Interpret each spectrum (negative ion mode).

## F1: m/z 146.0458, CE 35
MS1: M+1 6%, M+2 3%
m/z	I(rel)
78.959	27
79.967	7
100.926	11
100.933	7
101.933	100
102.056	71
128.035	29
Composition C5H8NO4-; not identified further. A better scan would help confirm this. Some main peaks are unassigned, so the spectrum may be mixed. Retention 54 s.

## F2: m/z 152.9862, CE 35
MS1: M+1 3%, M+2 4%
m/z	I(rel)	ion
71.014	10	C3H3O2- (H2O3S lost)
78.959	10
79.957	4
80.965	100	HO3S- (C3H4O2 lost)
152.986	15	precursor
Tentatively 3-Sulfopropanoic acid, O=C(O)CCS(=O)(=O)O (C3H6O5S, [M-H]-). Class: Organic sulfonic acids and derivatives. Estimated probability 0.58. Retention 55 s.
Chance of each structure for C3H6O5S [M-H]-: 3-Sulfopropanoic acid, O=C(O)CCS(=O)(=O)O: 0.58; 3-hydroxy-2-oxopropane-1-sulfonic acid, O=C(CO)CS(=O)(=O)O: 0.05; not listed: 0.37

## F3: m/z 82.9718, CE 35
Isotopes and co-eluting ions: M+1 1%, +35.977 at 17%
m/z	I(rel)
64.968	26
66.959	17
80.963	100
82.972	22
Likely inorganic or metal-containing ion. Estimated probability 0.80. Retention 54 s.

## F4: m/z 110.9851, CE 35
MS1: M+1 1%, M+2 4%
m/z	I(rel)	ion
78.959	100	O3P- metaphosphate
80.965	2
110.985	2	precursor
[M-H]- of CH5O4P, probably Methyl dihydrogen phosphate, COP(=O)(O)O. Estimated probability 0.81. Retention 57 s.
Chance of each structure for CH5O4P [M-H]-: Methyl dihydrogen phosphate, COP(=O)(O)O: 0.81; not listed: 0.19

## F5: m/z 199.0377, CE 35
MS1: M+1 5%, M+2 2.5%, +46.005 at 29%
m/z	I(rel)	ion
62.964	100
78.959	14	O3P-
80.974	56	H2O3P-
96.969	2
162.839	41
163.839	4
163.897	1
164.836	36
199.037	37	precursor
C5H12O6P-; most likely C5H13O6P as [M-H]-. No structure assigned. Estimated probability 0.74. Retention 57 s.
Chance of each structure for C5H13O6P [M-H]-: OCC(CO)(CO)COP(O)O: 0.19; [(2R,3S)-2,3,4-trihydroxypentyl] dihydrogen phosphite, CC(O)C(O)C(O)COP(O)O: 0.06; not listed: 0.75

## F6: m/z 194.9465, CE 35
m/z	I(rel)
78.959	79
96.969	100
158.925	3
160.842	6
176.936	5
Likely inorganic or metal-containing ion. Estimated probability 0.80. Retention 58 s.

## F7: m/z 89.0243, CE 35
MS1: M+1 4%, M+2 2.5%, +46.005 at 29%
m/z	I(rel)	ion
56.028	2
60.993	4	CHO3- (C2H4 lost)
71.014	3	C3H3O2- (H2O lost)
73.076	2
89.024	100	precursor
Ion formula probably C3H5O3-. Possibly formed in the source. Estimated probability 0.76. Retention 56 s.

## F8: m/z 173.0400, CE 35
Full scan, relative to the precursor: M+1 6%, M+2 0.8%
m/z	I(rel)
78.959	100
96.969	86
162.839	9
Likely inorganic or metal-containing ion. A better scan would help confirm this. Estimated probability 0.78. Retention 57 s.

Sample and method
Species: Homo sapiens
Mass spectrometer: Thermo Fusion Tribrid Orbitrap
Study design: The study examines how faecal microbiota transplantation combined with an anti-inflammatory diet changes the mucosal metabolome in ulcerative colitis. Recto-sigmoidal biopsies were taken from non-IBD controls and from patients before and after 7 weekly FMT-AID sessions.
Material: colon biopsy
Clinical group: ulcerative colitis
Treatment: after FMT-AID
Sample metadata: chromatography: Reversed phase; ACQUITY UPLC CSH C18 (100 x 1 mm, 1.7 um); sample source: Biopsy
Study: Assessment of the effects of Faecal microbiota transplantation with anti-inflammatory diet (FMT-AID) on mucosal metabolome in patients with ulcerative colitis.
